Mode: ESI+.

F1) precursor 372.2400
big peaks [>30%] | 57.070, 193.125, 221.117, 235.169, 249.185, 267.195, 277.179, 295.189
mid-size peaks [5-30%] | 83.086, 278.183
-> Likely formula C19H30O6 ([M+NH4]+, ion C19H34NO6+). This scan alone may not settle the call. Estimated probability 0.85. Eluted at 273 s.
Annotated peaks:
- 295.189 = C17H27O4+ (loss of C2H7NO2)
- 277.179 = C17H25O3+ (loss of C2H9NO3)
- 267.195 = C16H27O3+
- 249.185 = C16H25O2+
- 235.169 = C15H23O2+
- 83.086 = C6H11+
- 57.070 = C4H9+

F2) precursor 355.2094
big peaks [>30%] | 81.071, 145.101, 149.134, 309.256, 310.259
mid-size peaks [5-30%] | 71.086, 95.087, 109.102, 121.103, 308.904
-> Fragments with one fitting formula: 145.101 C11H13+, 121.103 C9H13+, 109.102 C8H13+, 95.087 C7H11+, 81.071 C6H9+, 71.086 C5H11+. Formula: undetermined. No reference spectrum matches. Eluted at 281 s.

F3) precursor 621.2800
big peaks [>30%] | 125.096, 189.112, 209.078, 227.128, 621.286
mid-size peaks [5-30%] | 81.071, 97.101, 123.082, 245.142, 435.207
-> Fragments with one fitting formula: 97.101 C7H13+, 81.071 C6H9+. Formula: undetermined. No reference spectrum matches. Eluted at 274 s.

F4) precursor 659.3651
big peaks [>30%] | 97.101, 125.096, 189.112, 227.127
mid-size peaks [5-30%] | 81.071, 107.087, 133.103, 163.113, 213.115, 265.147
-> Fragments with one fitting formula: 107.087 C8H11+, 97.101 C7H13+, 81.071 C6H9+. Formula: undetermined. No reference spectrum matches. Eluted at 282 s.

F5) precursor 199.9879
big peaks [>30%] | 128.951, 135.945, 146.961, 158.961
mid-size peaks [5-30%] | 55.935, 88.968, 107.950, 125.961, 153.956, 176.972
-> Reads as inorganic or metal-containing ion. Estimated probability 0.80. Eluted at 282 s.

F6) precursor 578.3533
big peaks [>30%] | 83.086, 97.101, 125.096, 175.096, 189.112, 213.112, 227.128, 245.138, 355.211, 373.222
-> Tentative composition C28H52NO11+. Eluted at 273 s.
Annotated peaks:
- 373.222 = C19H33O7+
- 355.211 = C19H31O6+
- 245.138 = C12H21O5+
- 227.128 = C12H19O4+
- 213.112 = C11H17O4+
- 189.112 = C9H17O4+
- 175.096 = C8H15O4+
- 125.096 = C8H13O+
- 97.101 = C7H13+
- 83.086 = C6H11+

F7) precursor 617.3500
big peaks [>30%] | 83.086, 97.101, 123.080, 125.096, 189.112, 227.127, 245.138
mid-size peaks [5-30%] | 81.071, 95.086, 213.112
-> Tentative composition C31H53O12+. This ion alone may not settle the call. Estimated probability 0.65. Eluted at 273 s.
Annotated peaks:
- 245.138 = C12H21O5+
- 227.127 = C12H19O4+
- 213.112 = C11H17O4+
- 189.112 = C9H17O4+
- 125.096 = C8H13O+
- 123.080 = C8H11O+
- 97.101 = C7H13+
- 95.086 = C7H11+
- 83.086 = C6H11+
- 81.071 = C6H9+

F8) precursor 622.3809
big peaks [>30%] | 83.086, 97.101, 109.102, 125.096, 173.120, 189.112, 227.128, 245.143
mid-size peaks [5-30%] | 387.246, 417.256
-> Tentative composition C30H56NO12+. Estimated probability 0.81. Eluted at 271 s.
Annotated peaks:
- 227.128 = C12H19O4+
- 189.112 = C9H17O4+
- 125.096 = C8H13O+
- 109.102 = C8H13+
- 97.101 = C7H13+
- 83.086 = C6H11+

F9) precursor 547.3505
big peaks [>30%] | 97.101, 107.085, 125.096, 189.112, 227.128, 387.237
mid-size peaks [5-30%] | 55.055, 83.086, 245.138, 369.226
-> Likely formula C28H50O10 ([M+H]+, ion C28H51O10+). Estimated probability 0.84. Eluted at 279 s.
Annotated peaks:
- 387.237 = C20H35O7+
- 369.226 = C20H33O6+
- 245.138 = C12H21O5+
- 227.128 = C12H19O4+
- 189.112 = C9H17O4+
- 125.096 = C8H13O+
- 107.085 = C8H11+
- 97.101 = C7H13+
- 83.086 = C6H11+
- 55.055 = C4H7+

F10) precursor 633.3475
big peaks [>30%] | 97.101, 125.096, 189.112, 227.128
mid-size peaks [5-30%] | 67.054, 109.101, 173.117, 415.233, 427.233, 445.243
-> Tentative composition C31H53O13+. This ion alone may not settle the call. Estimated probability 0.60. Eluted at 276 s.
Annotated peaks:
- 445.243 = C22H37O9+
- 427.233 = C22H35O8+
- 415.233 = C21H35O8+
- 227.128 = C12H19O4+
- 189.112 = C9H17O4+
- 173.117 = C9H17O3+
- 125.096 = C8H13O+
- 109.101 = C8H13+
- 97.101 = C7H13+
- 67.054 = C5H7+

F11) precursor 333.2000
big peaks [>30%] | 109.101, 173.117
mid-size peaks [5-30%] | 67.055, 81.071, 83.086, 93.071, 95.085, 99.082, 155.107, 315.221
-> Fragments with one fitting formula: 109.101 C8H13+, 99.082 C6H11O+, 93.071 C7H9+, 83.086 C6H11+, 81.071 C6H9+, 67.055 C5H7+. Ranked ion formulas (unconfirmed): C15H29N2O6+ (score 0.12, explains 89%). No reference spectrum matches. Eluted at 270 s.

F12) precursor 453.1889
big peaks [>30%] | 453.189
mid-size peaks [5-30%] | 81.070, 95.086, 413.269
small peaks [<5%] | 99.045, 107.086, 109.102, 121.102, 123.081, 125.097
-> Tentative composition C24H30NaO7+. This ion alone may not settle the call. Estimated probability 0.89. Eluted at 274 s.
Annotated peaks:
- 453.189 = C24H30NaO7+ (precursor)
- 125.097 = C8H13O+
- 123.081 = C8H11O+
- 121.102 = C9H13+
- 109.102 = C8H13+
- 107.086 = C8H11+
- 99.045 = C5H7O2+
- 95.086 = C7H11+
- 81.070 = C6H9+

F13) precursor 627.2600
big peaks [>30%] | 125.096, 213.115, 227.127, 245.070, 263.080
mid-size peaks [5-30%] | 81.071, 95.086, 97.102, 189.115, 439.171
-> Fragments with one fitting formula: 97.102 C7H13+, 95.086 C7H11+, 81.071 C6H9+. Formula: undetermined. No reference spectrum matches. Eluted at 280 s.

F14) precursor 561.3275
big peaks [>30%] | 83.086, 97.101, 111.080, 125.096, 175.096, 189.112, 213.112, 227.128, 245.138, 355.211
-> Tentative composition C28H49O11+. Eluted at 275 s.
Annotated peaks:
- 355.211 = C19H31O6+
- 245.138 = C12H21O5+
- 227.128 = C12H19O4+
- 213.112 = C11H17O4+
- 189.112 = C9H17O4+
- 175.096 = C8H15O4+
- 125.096 = C8H13O+
- 111.080 = C7H11O+
- 97.101 = C7H13+
- 83.086 = C6H11+

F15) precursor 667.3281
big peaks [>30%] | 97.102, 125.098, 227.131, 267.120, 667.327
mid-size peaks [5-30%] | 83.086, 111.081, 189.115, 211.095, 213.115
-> Tentative composition C32H52NaO13+. This ion alone may not settle the call. Estimated probability 0.72. Eluted at 278 s.
Annotated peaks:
- 667.327 = C32H52NaO13+ (precursor)
- 267.120 = C12H20NaO5+
- 111.081 = C7H11O+
- 97.102 = C7H13+
- 83.086 = C6H11+

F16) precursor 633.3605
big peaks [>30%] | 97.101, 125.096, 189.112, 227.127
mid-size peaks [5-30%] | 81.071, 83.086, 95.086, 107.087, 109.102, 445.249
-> Fragments with one fitting formula: 109.102 C8H13+, 107.087 C8H11+, 97.101 C7H13+, 95.086 C7H11+, 83.086 C6H11+, 81.071 C6H9+. Formula: undetermined. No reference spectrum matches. Eluted at 279 s.

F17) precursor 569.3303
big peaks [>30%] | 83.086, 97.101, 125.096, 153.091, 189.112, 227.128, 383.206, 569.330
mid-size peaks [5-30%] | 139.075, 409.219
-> Tentative composition C28H50NaO10+. Eluted at 278 s.
Annotated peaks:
- 569.330 = C28H50NaO10+ (precursor)
- 409.219 = C20H34NaO7+
- 227.128 = C12H19O4+
- 189.112 = C9H17O4+
- 153.091 = C9H13O2+
- 139.075 = C8H11O2+
- 125.096 = C8H13O+
- 97.101 = C7H13+
- 83.086 = C6H11+

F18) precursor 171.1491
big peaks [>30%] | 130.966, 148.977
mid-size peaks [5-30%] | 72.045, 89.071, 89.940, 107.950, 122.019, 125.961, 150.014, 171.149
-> Tentative composition C9H19N2O+. Some main peaks are unassigned, so the spectrum may be mixed. Eluted at 276 s.

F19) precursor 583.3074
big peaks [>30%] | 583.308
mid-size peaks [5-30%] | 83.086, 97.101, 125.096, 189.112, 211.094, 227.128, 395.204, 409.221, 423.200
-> Tentative composition C28H48NaO11+. Estimated probability 0.51. Eluted at 273 s.
Annotated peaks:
- 583.308 = C28H48NaO11+ (precursor)
- 423.200 = C20H32NaO8+
- 227.128 = C12H19O4+
- 211.094 = C9H16NaO4+
- 189.112 = C9H17O4+
- 125.096 = C8H13O+
- 97.101 = C7H13+
- 83.086 = C6H11+

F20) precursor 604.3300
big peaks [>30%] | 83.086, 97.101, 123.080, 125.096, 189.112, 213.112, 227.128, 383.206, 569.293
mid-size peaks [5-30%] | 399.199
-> Tentative composition C29H50NO12+. This ion alone may not settle the call. Estimated probability 0.81. Eluted at 270 s.
Annotated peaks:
- 569.293 = C29H45O11+ (loss of H2O + NH3)
- 399.199 = C20H31O8+
- 383.206 = C20H31O7+
- 227.128 = C12H19O4+
- 213.112 = C11H17O4+
- 189.112 = C9H17O4+
- 125.096 = C8H13O+
- 123.080 = C8H11O+
- 97.101 = C7H13+
- 83.086 = C6H11+

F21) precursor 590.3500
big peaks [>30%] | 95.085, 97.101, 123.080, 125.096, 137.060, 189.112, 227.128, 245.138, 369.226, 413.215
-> Tentative composition C29H52NO11+. Estimated probability 0.67. Eluted at 276 s.
Annotated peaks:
- 413.215 = C21H33O8+
- 369.226 = C20H33O6+
- 245.138 = C12H21O5+
- 227.128 = C12H19O4+
- 189.112 = C9H17O4+
- 137.060 = C8H9O2+
- 125.096 = C8H13O+
- 123.080 = C8H11O+
- 97.101 = C7H13+
- 95.085 = C7H11+

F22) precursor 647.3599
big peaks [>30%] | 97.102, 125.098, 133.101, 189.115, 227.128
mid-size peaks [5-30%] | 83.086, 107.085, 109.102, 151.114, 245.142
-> Tentative composition C32H55O13+. This ion alone may not settle the call. Estimated probability 0.88. Eluted at 280 s.
Annotated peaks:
- 227.128 = C12H19O4+
- 133.101 = C10H13+
- 109.102 = C8H13+
- 107.085 = C8H11+
- 97.102 = C7H13+
- 83.086 = C6H11+

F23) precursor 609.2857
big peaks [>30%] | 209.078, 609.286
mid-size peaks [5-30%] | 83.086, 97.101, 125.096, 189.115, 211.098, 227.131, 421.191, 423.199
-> Likely formula C29H46O12 ([M+Na]+, ion C29H46NaO12+). This ion alone may not settle the call. Estimated probability 0.73. Eluted at 271 s.
Annotated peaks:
- 609.286 = C29H46NaO12+ (precursor)
- 211.098 = C11H15O4+
- 209.078 = C9H14NaO4+
- 125.096 = C8H13O+
- 97.101 = C7H13+
- 83.086 = C6H11+

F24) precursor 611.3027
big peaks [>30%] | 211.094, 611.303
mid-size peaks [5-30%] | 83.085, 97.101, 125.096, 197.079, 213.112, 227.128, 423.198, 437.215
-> Tentative composition C29H48NaO12+. Eluted at 279 s.
Annotated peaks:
- 611.303 = C29H48NaO12+ (precursor)
- 227.128 = C12H19O4+
- 213.112 = C11H17O4+
- 211.094 = C9H16NaO4+
- 197.079 = C8H14NaO4+
- 125.096 = C8H13O+
- 97.101 = C7H13+
- 83.085 = C6H11+

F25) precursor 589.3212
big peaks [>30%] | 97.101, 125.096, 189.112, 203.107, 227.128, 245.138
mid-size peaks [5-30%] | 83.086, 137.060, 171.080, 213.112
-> Tentative composition C29H49O12+. Eluted at 282 s.
Annotated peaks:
- 245.138 = C12H21O5+
- 227.128 = C12H19O4+
- 213.112 = C11H17O4+
- 203.107 = C13H15O2+
- 189.112 = C9H17O4+
- 171.080 = C12H11O+
- 137.060 = C8H9O2+
- 125.096 = C8H13O+
- 97.101 = C7H13+
- 83.086 = C6H11+

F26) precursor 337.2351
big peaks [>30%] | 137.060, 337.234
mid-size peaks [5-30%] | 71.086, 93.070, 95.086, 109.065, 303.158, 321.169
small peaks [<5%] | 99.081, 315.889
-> Fragments with one fitting formula: 95.086 C7H11+, 93.070 C7H9+, 71.086 C5H11+. Formula: undetermined. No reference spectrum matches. Eluted at 281 s.

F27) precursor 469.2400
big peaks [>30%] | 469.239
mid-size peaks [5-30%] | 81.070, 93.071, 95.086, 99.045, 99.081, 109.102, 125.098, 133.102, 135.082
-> Composition C22H38NaO9+; not identified further. This scan alone may not settle the call. Estimated probability 0.97. Eluted at 272 s.
Annotated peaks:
- 469.239 = C22H38NaO9+ (precursor)
- 135.082 = C9H11O+
- 133.102 = C10H13+
- 109.102 = C8H13+
- 99.081 = C6H11O+
- 99.045 = C5H7O2+
- 95.086 = C7H11+
- 93.071 = C7H9+
- 81.070 = C6H9+

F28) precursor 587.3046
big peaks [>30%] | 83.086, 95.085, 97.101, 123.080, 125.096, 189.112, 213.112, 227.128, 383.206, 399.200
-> Likely formula C29H46O12 ([M+H]+, ion C29H47O12+). Estimated probability 0.77. Eluted at 271 s.
Annotated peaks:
- 399.200 = C20H31O8+
- 383.206 = C20H31O7+
- 227.128 = C12H19O4+
- 213.112 = C11H17O4+
- 189.112 = C9H17O4+
- 125.096 = C8H13O+
- 123.080 = C8H11O+
- 97.101 = C7H13+
- 95.085 = C7H11+
- 83.086 = C6H11+

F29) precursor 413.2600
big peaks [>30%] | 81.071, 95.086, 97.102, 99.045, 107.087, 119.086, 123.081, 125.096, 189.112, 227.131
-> Fragments with one fitting formula: 119.086 C9H11+, 107.087 C8H11+, 97.102 C7H13+, 95.086 C7H11+, 81.071 C6H9+. Formula: undetermined. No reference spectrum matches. Eluted at 282 s.

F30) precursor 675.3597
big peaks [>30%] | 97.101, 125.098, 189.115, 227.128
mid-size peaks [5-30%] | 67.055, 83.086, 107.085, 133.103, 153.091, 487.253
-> Tentative composition C33H55O14+. This ion alone may not settle the call. Estimated probability 0.72. Eluted at 278 s.
Annotated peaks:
- 487.253 = C24H39O10+
- 227.128 = C12H19O4+
- 153.091 = C9H13O2+
- 107.085 = C8H11+
- 97.101 = C7H13+
- 83.086 = C6H11+
- 67.055 = C5H7+

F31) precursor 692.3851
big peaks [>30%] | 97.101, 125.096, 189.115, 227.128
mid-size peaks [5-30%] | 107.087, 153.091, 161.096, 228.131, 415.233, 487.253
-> Tentative composition C33H58NO14+. This scan alone may not settle the call. Estimated probability 0.80. Eluted at 277 s.
Annotated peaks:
- 487.253 = C24H39O10+
- 415.233 = C21H35O8+
- 227.128 = C12H19O4+
- 161.096 = C11H13O+
- 153.091 = C9H13O2+
- 125.096 = C8H13O+
- 107.087 = C8H11+
- 97.101 = C7H13+

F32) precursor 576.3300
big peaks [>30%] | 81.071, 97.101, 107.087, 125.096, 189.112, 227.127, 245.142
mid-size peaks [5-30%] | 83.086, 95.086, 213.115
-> Fragments with one fitting formula: 107.087 C8H11+, 97.101 C7H13+, 95.086 C7H11+, 83.086 C6H11+, 81.071 C6H9+. Ranked ion formulas (unconfirmed): C28H51NO9P+ (score 0.24, explains 100%); C35H46NO6+ (score 0.15, explains 95%). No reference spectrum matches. Eluted at 281 s.

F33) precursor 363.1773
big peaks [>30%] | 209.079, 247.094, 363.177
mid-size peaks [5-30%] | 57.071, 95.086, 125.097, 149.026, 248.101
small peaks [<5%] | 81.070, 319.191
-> Tentative composition C18H28NaO6+. Estimated probability 0.61. Eluted at 278 s.
Annotated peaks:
- 363.177 = C18H28NaO6+ (precursor)
- 247.094 = C12H16NaO4+
- 209.079 = C9H14NaO4+
- 125.097 = C8H13O+
- 95.086 = C7H11+
- 81.070 = C6H9+
- 57.071 = C4H9+

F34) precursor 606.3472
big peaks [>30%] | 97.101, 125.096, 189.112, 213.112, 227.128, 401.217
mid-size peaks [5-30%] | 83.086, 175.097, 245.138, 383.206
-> Tentative composition C29H52NO12+. Eluted at 282 s.
Annotated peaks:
- 401.217 = C20H33O8+
- 383.206 = C20H31O7+
- 245.138 = C12H21O5+
- 227.128 = C12H19O4+
- 213.112 = C11H17O4+
- 189.112 = C9H17O4+
- 175.097 = C8H15O4+
- 125.096 = C8H13O+
- 97.101 = C7H13+
- 83.086 = C6H11+

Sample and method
Organism: Homo sapiens
Mass spectrometer: Q Exactive
Preparation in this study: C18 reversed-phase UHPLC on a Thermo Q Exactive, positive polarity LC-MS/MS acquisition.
Material: feces
Method: C18 RP-UHPLC, positive mode, Q Exactive
Data set: ONR HumanStudy
MassIVE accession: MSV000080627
